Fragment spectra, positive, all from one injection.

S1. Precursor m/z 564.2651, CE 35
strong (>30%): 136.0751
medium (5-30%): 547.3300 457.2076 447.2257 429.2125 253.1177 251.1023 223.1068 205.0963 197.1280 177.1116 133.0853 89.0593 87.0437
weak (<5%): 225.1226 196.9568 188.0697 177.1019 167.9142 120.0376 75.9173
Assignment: Ion C26H38N5O9+, likely [M+H]+ of C26H37N5O9; structure open. Estimated probability 0.76. The spectrum may be mixed. Retention time: 196 s.
Peak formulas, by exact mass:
- 253.1177 C12H17N2O4+
- 225.1226 C11H17N2O3+
- 223.1068 C11H15N2O3+
- 205.0963 C11H13N2O2+
- 197.1280 C10H17N2O2+
- 136.0751 C8H10NO+
- 133.0853 C6H13O3+
- 89.0593 C4H9O2+
- 87.0437 C4H7O2+

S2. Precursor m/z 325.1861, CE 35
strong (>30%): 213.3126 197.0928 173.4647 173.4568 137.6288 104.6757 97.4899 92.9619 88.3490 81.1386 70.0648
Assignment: The ion is C15H25N4O4+. A better scan would help confirm this. Much of the strong signal is not assigned to this ion. Retention time: 196 s.

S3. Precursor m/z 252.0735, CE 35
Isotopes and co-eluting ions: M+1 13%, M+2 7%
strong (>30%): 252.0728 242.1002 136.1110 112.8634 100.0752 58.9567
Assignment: The ion is C9H15KN3O3+. Another ion of the same compound would help confirm this. Retention time: 197 s.

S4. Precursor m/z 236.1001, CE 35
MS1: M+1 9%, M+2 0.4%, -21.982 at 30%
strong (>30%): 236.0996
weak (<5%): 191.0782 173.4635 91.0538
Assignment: Ion formula probably C9H15N3NaO3+. Estimated probability 0.60. Retention time: 197 s.
Peak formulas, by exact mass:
- 236.0996 precursor
- 191.0782 C8H12N2NaO2+
- 91.0538 C7H7+

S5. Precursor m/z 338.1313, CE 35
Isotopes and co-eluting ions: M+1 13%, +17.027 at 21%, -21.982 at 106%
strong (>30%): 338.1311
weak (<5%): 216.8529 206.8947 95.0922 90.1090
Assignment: The ion is C13H21N3NaO6+. A better scan would help confirm this. Retention time: 198 s.

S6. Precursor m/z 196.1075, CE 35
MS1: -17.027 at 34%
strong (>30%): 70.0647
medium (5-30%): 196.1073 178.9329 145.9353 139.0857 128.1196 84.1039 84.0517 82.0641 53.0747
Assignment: Ion formula probably C9H14N3O2+. Estimated probability 0.70. Retention time: 199 s.
Peak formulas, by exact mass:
- 196.1073 precursor
- 139.0857 C7H11N2O+
- 82.0641 C5H8N+
- 70.0647 C4H8N+

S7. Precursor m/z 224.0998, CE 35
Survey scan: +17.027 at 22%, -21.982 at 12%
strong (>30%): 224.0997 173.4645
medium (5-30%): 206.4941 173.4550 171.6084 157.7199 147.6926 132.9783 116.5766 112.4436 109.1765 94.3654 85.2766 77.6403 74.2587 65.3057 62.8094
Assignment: The ion is C8H15N3NaO3+. Another ion of the same compound would help confirm this. Retention time: 199 s.

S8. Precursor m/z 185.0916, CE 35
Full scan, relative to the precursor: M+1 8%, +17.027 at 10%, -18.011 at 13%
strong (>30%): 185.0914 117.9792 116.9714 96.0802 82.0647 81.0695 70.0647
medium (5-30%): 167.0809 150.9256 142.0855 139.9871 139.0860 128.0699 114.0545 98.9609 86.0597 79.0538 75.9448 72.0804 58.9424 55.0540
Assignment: The ion is C8H13N2O3+. Estimated probability 0.97. Retention time: 201 s.
Peak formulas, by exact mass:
- 185.0914 precursor
- 167.0809 C8H11N2O2+
- 142.0855 C7H12NO2+
- 139.0860 C7H11N2O+
- 128.0699 C6H10NO2+
- 114.0545 C5H8NO2+
- 96.0802 C6H10N+
- 86.0597 C4H8NO+
- 82.0647 C5H8N+
- 81.0695 C6H9+
- 79.0538 C6H7+
- 72.0804 C4H10N+
- 70.0647 C4H8N+
- 55.0540 C4H7+

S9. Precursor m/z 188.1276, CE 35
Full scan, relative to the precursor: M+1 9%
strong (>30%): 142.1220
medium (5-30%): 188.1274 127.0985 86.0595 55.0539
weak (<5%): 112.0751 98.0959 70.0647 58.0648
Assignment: Likely 4-methyl-2-(2-oxopropylamino)pentanoic acid, CC(=O)CNC(CC(C)C)C(=O)O or a close isomer (C9H17NO3, [M+H]+). Class: Carboxylic acids and derivatives. Estimated probability 0.73. Retention time: 202 s.
Possible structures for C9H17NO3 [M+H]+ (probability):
- 4-methyl-2-(2-oxopropylamino)pentanoic acid, CC(=O)CNC(CC(C)C)C(=O)O (0.73)
- CC(C)CC(NC(C)C=O)C(=O)O (0.06)
- other (0.21)
Peak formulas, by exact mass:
- 188.1274 precursor
- 142.1220 C8H16NO+
- 112.0751 C6H10NO+
- 86.0595 C4H8NO+
- 55.0539 C4H7+

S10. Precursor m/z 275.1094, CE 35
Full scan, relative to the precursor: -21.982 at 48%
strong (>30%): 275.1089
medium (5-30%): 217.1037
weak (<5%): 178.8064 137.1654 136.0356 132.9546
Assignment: Ion formula probably C10H20NaO7+. A better scan would help confirm this. Estimated probability 0.87. Retention time: 202 s.
Peak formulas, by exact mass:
- 275.1089 precursor
- 217.1037 C8H18NaO5+

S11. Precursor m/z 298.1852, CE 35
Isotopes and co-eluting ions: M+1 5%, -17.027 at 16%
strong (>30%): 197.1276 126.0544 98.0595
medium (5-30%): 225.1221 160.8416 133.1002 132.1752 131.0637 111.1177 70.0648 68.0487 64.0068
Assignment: The ion is C12H28NO7+. A better scan would help confirm this. Estimated probability 0.98. Retention time: 202 s.
Peak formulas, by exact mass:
- 133.1002 C10H13+

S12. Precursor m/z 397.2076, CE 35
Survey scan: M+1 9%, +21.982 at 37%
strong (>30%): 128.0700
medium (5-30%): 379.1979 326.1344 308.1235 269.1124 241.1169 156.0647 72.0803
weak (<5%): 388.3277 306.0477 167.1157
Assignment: Ion formula probably C18H29N4O6+. Estimated probability 0.66. Retention time: 203 s.
Peak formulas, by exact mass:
- 269.1124 C12H17N2O5+
- 241.1169 C11H17N2O4+
- 156.0647 C7H10NO3+
- 128.0700 C6H10NO2+
- 72.0803 C4H10N+

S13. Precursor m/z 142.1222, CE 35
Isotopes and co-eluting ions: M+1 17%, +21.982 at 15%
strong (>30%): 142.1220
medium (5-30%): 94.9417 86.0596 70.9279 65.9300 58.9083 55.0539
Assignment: The ion is C8H16NO+. Possibly formed in the source. Retention time: 203 s.

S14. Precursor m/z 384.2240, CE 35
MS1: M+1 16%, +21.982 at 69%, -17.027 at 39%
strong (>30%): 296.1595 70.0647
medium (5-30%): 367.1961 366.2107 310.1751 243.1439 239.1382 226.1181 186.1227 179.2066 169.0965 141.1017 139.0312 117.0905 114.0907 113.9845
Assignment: Ion formula probably C17H30N5O5+. Estimated probability 0.69. Retention time: 204 s.
Peak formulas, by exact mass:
- 367.1961 C17H27N4O5+
- 366.2107 C17H28N5O4+
- 310.1751 C15H24N3O4+
- 296.1595 C14H22N3O4+
- 243.1439 C10H19N4O3+
- 239.1382 C12H19N2O3+
- 226.1181 C10H16N3O3+
- 186.1227 C8H16N3O2+
- 169.0965 C8H13N2O2+
- 141.1017 C7H13N2O+
- 117.0905 C6H13O2+
- 114.0907 C6H12NO+
- 70.0647 C4H8N+

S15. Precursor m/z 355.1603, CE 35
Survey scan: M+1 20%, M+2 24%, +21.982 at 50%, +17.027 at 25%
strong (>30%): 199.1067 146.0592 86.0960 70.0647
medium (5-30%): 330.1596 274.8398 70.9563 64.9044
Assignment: Ranked ion formulas (unconfirmed): C15H23N4O6+ (61% of fragment height). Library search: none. Retention time: 205 s.

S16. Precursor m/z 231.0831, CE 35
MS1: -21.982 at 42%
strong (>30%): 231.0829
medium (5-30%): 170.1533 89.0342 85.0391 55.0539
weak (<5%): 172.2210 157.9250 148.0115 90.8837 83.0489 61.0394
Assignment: The ion is C8H16NaO6+. Another ion of the same compound would help confirm this. Retention time: 206 s.

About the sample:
Sample origin: Homo sapiens
Mass spectrometer: Obitrap ID-X Tribrid
Sample: time: 2-10 days (fresh, pre-placement); method: HILIC, positive ESI, metabolomics; decomposition stage: Fresh; clinical group: deceased body donor; material: tibial bone
Data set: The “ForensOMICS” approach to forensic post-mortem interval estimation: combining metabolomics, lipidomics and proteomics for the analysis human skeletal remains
